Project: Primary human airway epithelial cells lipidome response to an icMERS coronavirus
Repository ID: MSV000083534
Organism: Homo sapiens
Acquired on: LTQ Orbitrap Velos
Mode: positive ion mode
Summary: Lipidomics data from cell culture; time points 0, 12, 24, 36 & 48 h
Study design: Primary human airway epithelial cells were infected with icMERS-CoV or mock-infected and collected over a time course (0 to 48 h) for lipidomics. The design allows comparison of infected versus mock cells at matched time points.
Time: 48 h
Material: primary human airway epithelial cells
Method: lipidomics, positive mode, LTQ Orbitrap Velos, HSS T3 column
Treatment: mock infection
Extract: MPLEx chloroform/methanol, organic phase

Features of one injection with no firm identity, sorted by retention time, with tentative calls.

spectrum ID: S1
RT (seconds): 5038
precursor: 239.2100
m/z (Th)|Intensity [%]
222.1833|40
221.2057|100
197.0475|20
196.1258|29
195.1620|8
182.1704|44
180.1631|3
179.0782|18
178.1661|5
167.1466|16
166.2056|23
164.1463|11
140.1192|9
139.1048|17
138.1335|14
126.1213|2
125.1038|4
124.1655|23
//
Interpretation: The ion is C14H27N2O+. A better scan would help confirm this. Much of the strong signal is not assigned to this ion.

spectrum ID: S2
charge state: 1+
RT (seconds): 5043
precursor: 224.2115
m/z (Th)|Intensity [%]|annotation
207.1852|22|C13H23N2+ (NH3 lost)
207.1476|3|
206.1530|5|
206.1169|3|
192.1368|3|
182.1536|69|
182.1171|5|
182.0805|4|
181.1694|10|C11H21N2+ (C2H5N lost)
178.1220|3|
167.1536|34|C10H19N2+ (C3H7N lost)
167.1177|3|
165.1384|9|C10H17N2+ (C3H9N lost)
164.1431|100|C11H18N+ (C2H8N2 lost)
164.1066|13|
164.0708|2|
155.1540|3|
153.1378|3|
152.1434|4|
139.1219|3|
138.1273|7|C9H16N+ (C4H10N2 lost)
135.1034|3|
127.1220|2|
125.1072|22|C7H13N2+ (C6H13N lost)
125.0961|3|
124.1118|11|C8H14N+
112.1120|5|C7H14N+
111.0798|5|
110.0963|6|C7H12N+
100.1121|10|C6H14N+
98.0964|8|C6H12N+
//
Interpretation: Ion C13H26N3+, likely [M+H]+ of C13H25N3; structure open. (p = 0.87).
Structure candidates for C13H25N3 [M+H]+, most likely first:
- CC(C)C1N2CC3(C)CN1CC(C)(C2)C3N 11%
- other 89%

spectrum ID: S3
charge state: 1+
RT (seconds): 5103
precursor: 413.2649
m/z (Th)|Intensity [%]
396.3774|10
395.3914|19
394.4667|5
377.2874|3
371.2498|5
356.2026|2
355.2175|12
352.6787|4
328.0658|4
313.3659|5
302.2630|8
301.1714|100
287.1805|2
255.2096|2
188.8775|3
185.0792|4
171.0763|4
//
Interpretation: Tentative composition C24H38NaO4+.

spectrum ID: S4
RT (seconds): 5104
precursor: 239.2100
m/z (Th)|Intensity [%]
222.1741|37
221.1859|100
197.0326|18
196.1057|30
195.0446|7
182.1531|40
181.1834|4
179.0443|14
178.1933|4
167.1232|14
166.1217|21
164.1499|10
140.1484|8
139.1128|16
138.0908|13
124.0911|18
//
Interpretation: The ion is C14H27N2O+. A better scan would help confirm this. Much of the strong signal is not assigned to this ion.

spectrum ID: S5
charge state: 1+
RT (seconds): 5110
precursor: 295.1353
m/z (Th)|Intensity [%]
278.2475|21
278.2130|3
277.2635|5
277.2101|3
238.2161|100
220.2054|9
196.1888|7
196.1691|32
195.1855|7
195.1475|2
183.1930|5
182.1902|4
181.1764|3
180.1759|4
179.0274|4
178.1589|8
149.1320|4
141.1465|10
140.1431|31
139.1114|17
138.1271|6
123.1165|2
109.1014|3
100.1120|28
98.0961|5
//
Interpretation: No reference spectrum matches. No formula scored well.

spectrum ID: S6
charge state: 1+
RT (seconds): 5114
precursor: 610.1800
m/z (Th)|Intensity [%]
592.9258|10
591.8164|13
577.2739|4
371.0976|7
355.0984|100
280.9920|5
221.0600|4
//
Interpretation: Likely siloxane background ion. A better scan would help confirm this. (p = 0.93)

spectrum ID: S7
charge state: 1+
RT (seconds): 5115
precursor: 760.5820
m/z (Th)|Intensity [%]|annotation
751.8612|2|
743.8511|7|
742.9768|16|
742.1128|2|
734.3789|2|
725.6526|2|
702.7341|6|
700.2168|3|
676.3639|3|
619.7169|3|
606.9717|2|
547.6160|4|
546.4651|2|
532.5519|3|
505.2818|9|
504.3538|6|
503.2586|3|
431.2114|4|
430.1664|4|
300.1174|3|
283.0466|4|
280.9966|8|
184.9111|4|
183.9993|100|C3H7NO6P+
//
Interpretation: Tentatively the lipid PC 34:1 (C42H83NO8P, [M]+). (p = 0.56)

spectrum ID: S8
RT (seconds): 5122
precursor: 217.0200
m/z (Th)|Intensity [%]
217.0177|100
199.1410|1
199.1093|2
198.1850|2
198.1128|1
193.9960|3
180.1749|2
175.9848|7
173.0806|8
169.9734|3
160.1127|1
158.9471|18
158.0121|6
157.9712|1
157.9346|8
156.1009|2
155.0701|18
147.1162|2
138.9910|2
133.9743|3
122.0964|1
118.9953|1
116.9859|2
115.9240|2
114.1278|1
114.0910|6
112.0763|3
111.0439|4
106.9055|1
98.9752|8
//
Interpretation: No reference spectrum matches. No formula scored well.

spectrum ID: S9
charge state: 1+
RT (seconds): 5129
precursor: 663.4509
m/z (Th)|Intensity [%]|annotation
607.3901|19|C38H56O4P+ (C4H8 lost)
551.3277|73|C34H48O4P+
495.2647|100|C30H40O4P+
439.2027|13|C26H32O4P+
//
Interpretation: [M+H]+ of C42H63O4P, probably Tris(2,4-di-tert-butylphenyl)phosphate, CC(C)(C)c1ccc(OP(=O)(Oc2ccc(C(C)(C)C)cc2C(C)(C)C)Oc2ccc(C(C)(C)C)cc2C(C)(C)C)c(C(C)(C)C)c1. (p = 0.80).
Structure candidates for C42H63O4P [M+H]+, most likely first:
- Tris(2,4-di-tert-butylphenyl)phosphate, CC(C)(C)c1ccc(OP(=O)(Oc2ccc(C(C)(C)C)cc2C(C)(C)C)Oc2ccc(C(C)(C)C)cc2C(C)(C)C)c(C(C)(C)C)c1 80%
- tris(3,5-ditert-butylphenyl) phosphate, CC(C)(C)c1cc(OP(=O)(Oc2cc(C(C)(C)C)cc(C(C)(C)C)c2)Oc2cc(C(C)(C)C)cc(C(C)(C)C)c2)cc(C(C)(C)C)c1 4%
- other 16%

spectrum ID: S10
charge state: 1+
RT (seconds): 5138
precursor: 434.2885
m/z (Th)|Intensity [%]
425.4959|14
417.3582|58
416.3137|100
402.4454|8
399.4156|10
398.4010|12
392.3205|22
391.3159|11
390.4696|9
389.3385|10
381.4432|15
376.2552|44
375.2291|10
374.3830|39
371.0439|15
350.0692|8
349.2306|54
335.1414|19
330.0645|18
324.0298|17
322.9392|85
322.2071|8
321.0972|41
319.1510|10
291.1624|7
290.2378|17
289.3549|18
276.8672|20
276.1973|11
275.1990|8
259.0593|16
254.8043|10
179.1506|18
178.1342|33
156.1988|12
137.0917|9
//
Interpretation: Tentative composition C25H40NO5+. A better scan would help confirm this. Much of the strong signal is not assigned to this ion.

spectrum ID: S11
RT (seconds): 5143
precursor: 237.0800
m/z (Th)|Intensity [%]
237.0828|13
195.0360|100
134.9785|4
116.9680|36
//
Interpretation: Reads as calcium adduct ion (CaC8H21O3S+). (p = 0.93)

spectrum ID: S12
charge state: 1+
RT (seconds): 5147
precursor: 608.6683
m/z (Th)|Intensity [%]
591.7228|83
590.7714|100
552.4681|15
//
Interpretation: Tentative composition C41H86NO+.

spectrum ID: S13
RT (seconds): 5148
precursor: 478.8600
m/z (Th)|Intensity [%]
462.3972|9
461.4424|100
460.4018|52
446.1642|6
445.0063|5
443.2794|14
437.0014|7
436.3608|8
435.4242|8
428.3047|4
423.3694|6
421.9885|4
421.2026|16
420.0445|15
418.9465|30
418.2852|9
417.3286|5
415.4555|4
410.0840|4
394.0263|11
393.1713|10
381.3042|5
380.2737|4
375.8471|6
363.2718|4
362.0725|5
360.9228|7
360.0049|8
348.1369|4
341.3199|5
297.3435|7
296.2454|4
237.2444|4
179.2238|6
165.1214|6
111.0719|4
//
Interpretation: Likely inorganic or metal-containing ion. A better scan would help confirm this. (p = 0.78)

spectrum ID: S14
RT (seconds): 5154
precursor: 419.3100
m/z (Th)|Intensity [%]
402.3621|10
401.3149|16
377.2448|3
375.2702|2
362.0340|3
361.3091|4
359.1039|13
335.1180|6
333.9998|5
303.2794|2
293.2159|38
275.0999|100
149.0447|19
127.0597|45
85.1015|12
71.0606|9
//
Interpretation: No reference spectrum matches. No formula scored well. Fragments with one fitting formula: 85.1015 C6H13+, 71.0606 C3H7N2+.

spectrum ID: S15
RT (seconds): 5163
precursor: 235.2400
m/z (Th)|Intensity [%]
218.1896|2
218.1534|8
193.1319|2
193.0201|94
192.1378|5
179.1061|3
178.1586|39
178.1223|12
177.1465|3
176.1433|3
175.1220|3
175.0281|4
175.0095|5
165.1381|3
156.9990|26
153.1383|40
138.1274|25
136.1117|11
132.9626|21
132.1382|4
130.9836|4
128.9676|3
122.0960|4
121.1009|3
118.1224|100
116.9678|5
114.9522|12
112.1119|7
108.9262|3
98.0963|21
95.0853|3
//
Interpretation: The ion at 118.1224 would be the monomer if this is a proton-bound dimer. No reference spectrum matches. No formula scored well.

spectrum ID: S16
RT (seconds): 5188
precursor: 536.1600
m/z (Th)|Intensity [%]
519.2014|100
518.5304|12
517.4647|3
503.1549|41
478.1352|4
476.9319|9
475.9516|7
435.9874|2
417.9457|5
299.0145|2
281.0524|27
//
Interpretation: Likely siloxane background ion. A better scan would help confirm this. (p = 0.93)
